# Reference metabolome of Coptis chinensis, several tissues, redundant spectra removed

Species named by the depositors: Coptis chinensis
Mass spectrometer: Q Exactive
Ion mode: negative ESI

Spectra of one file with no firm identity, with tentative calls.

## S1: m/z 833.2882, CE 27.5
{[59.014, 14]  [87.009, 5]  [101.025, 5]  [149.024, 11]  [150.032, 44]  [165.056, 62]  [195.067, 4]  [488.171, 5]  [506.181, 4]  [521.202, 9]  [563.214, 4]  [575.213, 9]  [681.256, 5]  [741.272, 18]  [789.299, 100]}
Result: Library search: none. Formula: undetermined. Losses from the precursor: CO2 to 789.299. Small ions: 59.014 C2H3O2-.

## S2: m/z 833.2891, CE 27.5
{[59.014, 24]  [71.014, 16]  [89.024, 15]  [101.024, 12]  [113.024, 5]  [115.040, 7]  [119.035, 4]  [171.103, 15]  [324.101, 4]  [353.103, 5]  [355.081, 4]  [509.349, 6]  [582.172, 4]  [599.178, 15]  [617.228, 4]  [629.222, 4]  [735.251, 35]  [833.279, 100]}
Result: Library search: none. Formula: undetermined. Small ions: 171.103 C9H15O3-, 115.040 C5H7O3-, 113.024 C5H5O3-, 101.024 C4H5O3-, 89.024 C3H5O3-, 71.014 C3H3O2-, 59.014 C2H3O2-. Possible markers: 113.024 (hexuronic acid or hexose fragment), 89.024 (lactate).

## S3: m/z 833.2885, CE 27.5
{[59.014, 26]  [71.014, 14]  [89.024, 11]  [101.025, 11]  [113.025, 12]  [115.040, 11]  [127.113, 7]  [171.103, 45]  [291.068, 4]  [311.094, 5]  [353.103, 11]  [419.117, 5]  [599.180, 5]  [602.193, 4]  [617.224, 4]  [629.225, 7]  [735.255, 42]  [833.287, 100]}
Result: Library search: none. Formula: undetermined. Small ions: 171.103 C9H15O3-, 127.113 C8H15O-, 115.040 C5H7O3-, 113.025 C5H5O3-, 101.025 C4H5O3-, 89.024 C3H5O3-, 71.014 C3H3O2-, 59.014 C2H3O2-. Possible markers: 113.025 (hexuronic acid or hexose fragment), 89.024 (lactate).

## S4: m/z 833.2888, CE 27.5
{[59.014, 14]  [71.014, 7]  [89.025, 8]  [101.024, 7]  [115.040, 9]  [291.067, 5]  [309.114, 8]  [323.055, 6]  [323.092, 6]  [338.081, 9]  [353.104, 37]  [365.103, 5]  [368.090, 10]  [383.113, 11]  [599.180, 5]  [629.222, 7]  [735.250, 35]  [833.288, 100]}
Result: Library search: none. Formula: undetermined. Small ions: 115.040 C5H7O3-, 101.024 C4H5O3-, 89.025 C3H5O3-, 71.014 C3H3O2-, 59.014 C2H3O2-. Possible markers: 89.025 (lactate).

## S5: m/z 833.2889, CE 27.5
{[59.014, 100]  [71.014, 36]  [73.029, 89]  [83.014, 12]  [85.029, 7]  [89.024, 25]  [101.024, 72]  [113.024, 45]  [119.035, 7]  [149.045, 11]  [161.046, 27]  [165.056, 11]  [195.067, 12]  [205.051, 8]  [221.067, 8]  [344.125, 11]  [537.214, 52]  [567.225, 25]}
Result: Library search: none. Formula: undetermined. Small ions: 119.035 C4H7O4-, 113.024 C5H5O3-, 101.024 C4H5O3-, 89.024 C3H5O3-, 85.029 C4H5O2-, 83.014 C4H3O2-, 73.029 C3H5O2-, 71.014 C3H3O2-, 59.014 C2H3O2-. Possible markers: 113.024 (hexuronic acid or hexose fragment), 89.024 (lactate).

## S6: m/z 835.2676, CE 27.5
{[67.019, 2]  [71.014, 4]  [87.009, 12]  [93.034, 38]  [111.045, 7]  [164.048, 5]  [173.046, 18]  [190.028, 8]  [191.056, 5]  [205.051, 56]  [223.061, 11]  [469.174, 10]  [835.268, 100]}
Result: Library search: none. Formula: undetermined. Small ions: 111.045 C6H7O2-, 93.034 C6H5O-, 87.009 C3H3O3-, 71.014 C3H3O2-. Possible markers: 93.034 (phenolate).

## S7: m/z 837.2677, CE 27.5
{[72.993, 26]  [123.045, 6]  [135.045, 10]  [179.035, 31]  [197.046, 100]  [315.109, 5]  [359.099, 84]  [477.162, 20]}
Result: Best ion formula, uncertain: C35H49O23-.
Peak assignments: m/z 72.993 C2HO3- | m/z 123.045 C7H7O2- | m/z 135.045 C8H7O2- | m/z 179.035 C9H7O4- | m/z 197.046 C9H9O5- | m/z 315.109 C14H19O8- | m/z 359.099 C15H19O10- | m/z 477.162 C20H29O13-

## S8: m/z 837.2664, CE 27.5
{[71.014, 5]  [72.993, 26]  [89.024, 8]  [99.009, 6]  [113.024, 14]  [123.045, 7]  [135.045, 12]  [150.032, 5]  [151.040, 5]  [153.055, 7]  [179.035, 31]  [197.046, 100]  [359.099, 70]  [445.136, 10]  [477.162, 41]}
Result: Best ion formula, uncertain: C35H49O23-.
Peak assignments: m/z 71.014 C3H3O2- | m/z 72.993 C2HO3- | m/z 89.024 C3H5O3- | m/z 99.009 C4H3O3- | m/z 113.024 C5H5O3- | m/z 123.045 C7H7O2- | m/z 135.045 C8H7O2- | m/z 151.040 C8H7O3- | m/z 153.055 C8H9O3- | m/z 179.035 C9H7O4- | m/z 197.046 C9H9O5- | m/z 359.099 C15H19O10- | m/z 445.136 C19H25O12- | m/z 477.162 C20H29O13-

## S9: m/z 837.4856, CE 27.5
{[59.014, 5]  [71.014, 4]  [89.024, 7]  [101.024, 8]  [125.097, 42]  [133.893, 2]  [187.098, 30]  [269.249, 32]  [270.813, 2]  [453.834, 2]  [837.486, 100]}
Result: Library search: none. Formula: undetermined. Small ions: 125.097 C8H13O-, 101.024 C4H5O3-, 89.024 C3H5O3-, 71.014 C3H3O2-, 59.014 C2H3O2-. Possible markers: 89.024 (lactate).

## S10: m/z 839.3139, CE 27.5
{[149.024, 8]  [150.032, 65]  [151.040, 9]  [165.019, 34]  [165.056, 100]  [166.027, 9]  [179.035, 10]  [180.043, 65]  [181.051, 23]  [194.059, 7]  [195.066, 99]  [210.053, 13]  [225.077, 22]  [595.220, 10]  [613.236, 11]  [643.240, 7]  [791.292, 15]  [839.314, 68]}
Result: [M-H]- of C43H52O17; a weak lead is 5'-Methoxyhedyotisol A, COc1cc(C(O)C(CO)Oc2c(OC)cc(C3OCC4C(c5cc(OC)c(OC(CO)C(O)c6cc(OC)c(O)c(OC)c6)c(OC)c5)OCC34)cc2OC)ccc1O or something close to it. Class: Furanoid lignans.
Candidates for C43H52O17 [M-H]-, with the chance of each: 22% 5'-Methoxyhedyotisol A, COc1cc(C(O)C(CO)Oc2c(OC)cc(C3OCC4C(c5cc(OC)c(OC(CO)C(O)c6cc(OC)c(O)c(OC)c6)c(OC)c5)OCC34)cc2OC)ccc1O | 16% COc1cc(C(O)C(CO)Oc2c(OC)cc(C(O)C(CO)Oc3c(OC)cc(C4OCC5C(c6cc(OC)c(O)c(OC)c6)OCC45)cc3OC)cc2OC)ccc1O | 5% COc1ccc(C(O)C(CO)Oc2c(OC)cc(C3OCC4C(c5cc(OC)c(OC(CO)C(O)c6cc(OC)c(O)c(OC)c6)c(OC)c5)OCC34)cc2OC)cc1O | 57% none of these
Peak assignments: m/z 149.024 C8H5O3- | m/z 150.032 C8H6O3-• | m/z 151.040 C8H7O3- | m/z 165.019 C8H5O4- | m/z 165.056 C9H9O3- | m/z 179.035 C9H7O4- | m/z 180.043 C9H8O4-• | m/z 181.051 C9H9O4- | m/z 195.066 C10H11O4- | m/z 210.053 C10H10O5-• | m/z 225.077 C11H13O5- | m/z 595.220 C32H35O11- | m/z 613.236 C25H41O17- | m/z 643.240 C33H39O13- | m/z 791.292 C42H47O15- | m/z 839.314 C43H51O17- precursor

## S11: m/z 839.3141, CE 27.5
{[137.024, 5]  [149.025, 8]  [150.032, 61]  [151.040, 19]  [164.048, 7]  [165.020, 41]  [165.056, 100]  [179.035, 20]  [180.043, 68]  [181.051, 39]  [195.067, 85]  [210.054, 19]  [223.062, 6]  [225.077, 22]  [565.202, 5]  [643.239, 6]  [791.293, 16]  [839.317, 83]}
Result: [M-H]- of C43H52O17; a weak lead is 5'-Methoxyhedyotisol A, COc1cc(C(O)C(CO)Oc2c(OC)cc(C3OCC4C(c5cc(OC)c(OC(CO)C(O)c6cc(OC)c(O)c(OC)c6)c(OC)c5)OCC34)cc2OC)ccc1O or something close to it. Class: Furanoid lignans.
Candidates for C43H52O17 [M-H]-, with the chance of each: 22% 5'-Methoxyhedyotisol A, COc1cc(C(O)C(CO)Oc2c(OC)cc(C3OCC4C(c5cc(OC)c(OC(CO)C(O)c6cc(OC)c(O)c(OC)c6)c(OC)c5)OCC34)cc2OC)ccc1O | 16% COc1cc(C(O)C(CO)Oc2c(OC)cc(C(O)C(CO)Oc3c(OC)cc(C4OCC5C(c6cc(OC)c(O)c(OC)c6)OCC45)cc3OC)cc2OC)ccc1O | 5% COc1ccc(C(O)C(CO)Oc2c(OC)cc(C3OCC4C(c5cc(OC)c(OC(CO)C(O)c6cc(OC)c(O)c(OC)c6)c(OC)c5)OCC34)cc2OC)cc1O | 57% none of these
Peak assignments: m/z 137.024 C7H5O3- | m/z 149.025 C8H5O3- | m/z 150.032 C8H6O3-• | m/z 151.040 C8H7O3- | m/z 165.020 C8H5O4- | m/z 165.056 C9H9O3- | m/z 179.035 C9H7O4- | m/z 180.043 C9H8O4-• | m/z 181.051 C9H9O4- | m/z 195.067 C10H11O4- | m/z 210.054 C10H10O5-• | m/z 223.062 C11H11O5- | m/z 225.077 C11H13O5- | m/z 643.239 C33H39O13- | m/z 791.293 C42H47O15- | m/z 839.317 C43H51O17- precursor

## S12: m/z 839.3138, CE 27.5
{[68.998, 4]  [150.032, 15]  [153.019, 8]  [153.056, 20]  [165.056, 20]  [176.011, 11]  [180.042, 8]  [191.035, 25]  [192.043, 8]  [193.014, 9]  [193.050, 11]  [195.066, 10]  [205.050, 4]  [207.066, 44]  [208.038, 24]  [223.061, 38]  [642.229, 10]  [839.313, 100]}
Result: Best ion formula, uncertain: C43H51O17-. Class: Furanoid lignans.
Candidates for C43H52O17 [M-H]-, with the chance of each: 29% 5'-Methoxyhedyotisol A, COc1cc(C(O)C(CO)Oc2c(OC)cc(C3OCC4C(c5cc(OC)c(OC(CO)C(O)c6cc(OC)c(O)c(OC)c6)c(OC)c5)OCC34)cc2OC)ccc1O | 8% COc1ccc(C(O)C(CO)Oc2c(OC)cc(C3OCC4C(c5cc(OC)c(OC(CO)C(O)c6cc(OC)c(O)c(OC)c6)c(OC)c5)OCC34)cc2OC)cc1O | 63% none of these
Peak assignments: m/z 68.998 C3HO2- | m/z 150.032 C8H6O3-• | m/z 153.019 C7H5O4- | m/z 153.056 C8H9O3- | m/z 165.056 C9H9O3- | m/z 180.042 C9H8O4-• | m/z 191.035 C10H7O4- | m/z 192.043 C10H8O4-• | m/z 193.014 C9H5O5- | m/z 193.050 C10H9O4- | m/z 195.066 C10H11O4- | m/z 205.050 C11H9O4- | m/z 207.066 C11H11O4- | m/z 208.038 C10H8O5-• | m/z 223.061 C11H11O5- | m/z 839.313 C43H51O17- precursor

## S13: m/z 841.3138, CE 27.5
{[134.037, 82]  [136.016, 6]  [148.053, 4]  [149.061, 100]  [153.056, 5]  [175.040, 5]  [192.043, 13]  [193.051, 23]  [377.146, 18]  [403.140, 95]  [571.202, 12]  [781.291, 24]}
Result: Best ion formula, uncertain: C39H53O20-.
Peak assignments: m/z 134.037 C8H6O2-• | m/z 149.061 C9H9O2- | m/z 153.056 C8H9O3- | m/z 175.040 C10H7O3- | m/z 192.043 C10H8O4-• | m/z 193.051 C10H9O4- | m/z 377.146 C16H25O10- | m/z 403.140 C21H23O8- | m/z 571.202 C26H35O14- | m/z 781.291 C37H49O18-

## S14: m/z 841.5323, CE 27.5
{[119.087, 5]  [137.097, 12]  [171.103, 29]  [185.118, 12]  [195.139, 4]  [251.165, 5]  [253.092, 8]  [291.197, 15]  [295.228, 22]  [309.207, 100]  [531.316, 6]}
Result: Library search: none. Formula: undetermined. Small ions: 171.103 C9H15O3-, 137.097 C9H13O-.

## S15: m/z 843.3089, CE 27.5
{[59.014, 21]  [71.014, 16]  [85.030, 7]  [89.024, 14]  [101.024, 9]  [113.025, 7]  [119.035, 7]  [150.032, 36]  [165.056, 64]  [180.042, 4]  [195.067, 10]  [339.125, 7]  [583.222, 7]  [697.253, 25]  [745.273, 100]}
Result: Best ion formula, uncertain: C42H51O18-.
Peak assignments: m/z 59.014 C2H3O2- | m/z 71.014 C3H3O2- | m/z 85.030 C4H5O2- | m/z 89.024 C3H5O3- | m/z 101.024 C4H5O3- | m/z 113.025 C5H5O3- | m/z 119.035 C4H7O4- | m/z 150.032 C8H6O3-• | m/z 165.056 C9H9O3- | m/z 195.067 C10H11O4- | m/z 339.125 C20H19O5- | m/z 697.253 C36H41O14- | m/z 745.273 C37H45O16-
